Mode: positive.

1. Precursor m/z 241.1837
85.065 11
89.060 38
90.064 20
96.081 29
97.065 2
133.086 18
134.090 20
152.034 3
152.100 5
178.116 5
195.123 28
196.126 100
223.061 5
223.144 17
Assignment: The ion is C10H26NO5+. The selected precursor is its M+1 isotope peak. Elutes at 81 s.

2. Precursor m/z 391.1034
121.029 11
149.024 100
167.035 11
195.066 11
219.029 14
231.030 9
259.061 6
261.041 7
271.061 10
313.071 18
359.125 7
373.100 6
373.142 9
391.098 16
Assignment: Ion C19H19O9+, likely [M+H]+ of C19H18O9; structure open. Elutes at 168 s.
Annotated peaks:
  313.071: C17H13O6+ (loss of C2H6O3)
  271.061: C15H11O5+ (loss of C4H8O4)
  261.041: C13H9O6+ (loss of C6H10O3)
  259.061: C14H11O5+ (loss of C5H8O4)
  231.030: C12H7O5+ (loss of C7H12O4)
  219.029: C11H7O5+ (loss of C8H12O4)
  195.066: C10H11O4+ (loss of C9H8O5)
  167.035: C8H7O4+
  149.024: C8H5O3+
  121.029: C7H5O2+
Candidates, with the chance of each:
  O=C(c1ccc(O)cc1)c1c(O)cc(O)c(C2OC(CO)C(O)C(O)C2O)c1O as [M+H-H2O]+: 0.14
  O=C(c1ccc(O)cc1)c1c(O)cc(O)c2c1OC1(C2)OC(CO)C(O)C1O as [M+H]+: 0.04
  none of these: 0.82

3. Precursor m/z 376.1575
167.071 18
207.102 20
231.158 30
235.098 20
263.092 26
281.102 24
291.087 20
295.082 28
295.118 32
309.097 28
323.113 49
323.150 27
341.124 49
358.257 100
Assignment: No confident formula. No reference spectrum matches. Elutes at 194 s.

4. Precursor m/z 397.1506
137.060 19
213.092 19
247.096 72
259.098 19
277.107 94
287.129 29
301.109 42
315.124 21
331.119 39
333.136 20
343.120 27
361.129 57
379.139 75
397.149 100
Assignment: Ion C19H25O9+, likely [M+H]+ of C19H24O9; structure open. Elutes at 205 s.
Annotated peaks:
  397.149: C19H25O9+ precursor
  379.139: C19H23O8+ (loss of H2O)
  361.129: C19H21O7+ (loss of 2 H2O)
  343.120: C19H19O6+ (loss of 3 H2O)
  333.136: C18H21O6+ (loss of CH2O2 + H2O)
  331.119: C18H19O6+ (loss of CH6O3)
  315.124: C18H19O5+ (loss of CH6O4)
  301.109: C17H17O5+ (loss of C2H8O4)
  287.129: C17H19O4+ (loss of C2H6O5)
  277.107: C15H17O5+ (loss of C4H8O4)
  259.098: C15H15O4+ (loss of C4H10O5)
  247.096: C14H15O4+ (loss of C5H10O5)
  213.092: C14H13O2+ (loss of C5H12O7)
  137.060: C8H9O2+
Candidates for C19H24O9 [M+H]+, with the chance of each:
  8-C-Glucosyl-(R)-aloesol, Cc1cc(O)c(C2OC(CO)C(O)C(O)C2O)c2oc(CC(C)O)cc(=O)c12: 0.09
  8-Glucosyl-5,7-dihydroxy-2-(1-methylpropyl)chromone, CCC(C)c1cc(=O)c2c(O)cc(O)c(C3OC(CO)C(O)C(O)C3O)c2o1: 0.03
  none of these: 0.88

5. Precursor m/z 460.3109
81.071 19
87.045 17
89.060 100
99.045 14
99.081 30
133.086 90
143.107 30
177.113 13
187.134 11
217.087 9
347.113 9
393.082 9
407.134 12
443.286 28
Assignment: Ion C20H46NO10+, likely [M+NH4]+ of C20H42O10; structure open. This scan alone may not settle the call. Elutes at 206 s.
Annotated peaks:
  443.286: C20H43O10+ (loss of NH3)
  217.087: C13H13O3+
  187.134: C10H19O3+
  177.113: C8H17O4+
  143.107: C8H15O2+
  133.086: C6H13O3+
  99.081: C6H11O+
  99.045: C5H7O2+
  89.060: C4H9O2+
  87.045: C4H7O2+
  81.071: C6H9+

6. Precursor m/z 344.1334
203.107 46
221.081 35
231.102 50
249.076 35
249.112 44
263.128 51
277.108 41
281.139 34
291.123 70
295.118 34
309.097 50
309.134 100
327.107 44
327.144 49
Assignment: Likely metal adduct ion. Elutes at 210 s.

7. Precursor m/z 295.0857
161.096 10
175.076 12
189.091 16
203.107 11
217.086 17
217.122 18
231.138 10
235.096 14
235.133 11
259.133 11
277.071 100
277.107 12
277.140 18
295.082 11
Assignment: No confident formula. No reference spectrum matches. Elutes at 218 s.

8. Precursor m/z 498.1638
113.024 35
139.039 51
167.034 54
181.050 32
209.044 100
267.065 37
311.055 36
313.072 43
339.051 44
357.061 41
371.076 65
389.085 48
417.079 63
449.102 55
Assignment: Small ions: 113.024 C5H5O3+. No confident formula. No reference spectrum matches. Elutes at 259 s.

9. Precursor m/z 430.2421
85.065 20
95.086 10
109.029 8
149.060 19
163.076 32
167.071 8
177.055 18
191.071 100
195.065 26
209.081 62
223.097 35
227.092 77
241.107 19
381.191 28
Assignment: Ion C21H36NO8+, likely [M+NH4]+ of C21H32O8; structure open. Elutes at 359 s.
Annotated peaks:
  381.191: C20H29O7+ (loss of CH7NO)
  241.107: C12H17O5+ (loss of C9H19NO3)
  227.092: C11H15O5+
  223.097: C12H15O4+
  209.081: C11H13O4+
  195.065: C10H11O4+
  191.071: C11H11O3+
  177.055: C10H9O3+
  167.071: C9H11O3+
  163.076: C10H11O2+
  149.060: C9H9O2+
  109.029: C6H5O2+
  95.086: C7H11+
  85.065: C5H9O+

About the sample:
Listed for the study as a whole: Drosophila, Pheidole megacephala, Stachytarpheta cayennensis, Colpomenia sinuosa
Mass spectrometer: Q Exactive
Material: seawater dissolved organic matter
Latitude and longitude as deposited: 21.62 N, 158.02 W
Extract: methanol (100%)
Method: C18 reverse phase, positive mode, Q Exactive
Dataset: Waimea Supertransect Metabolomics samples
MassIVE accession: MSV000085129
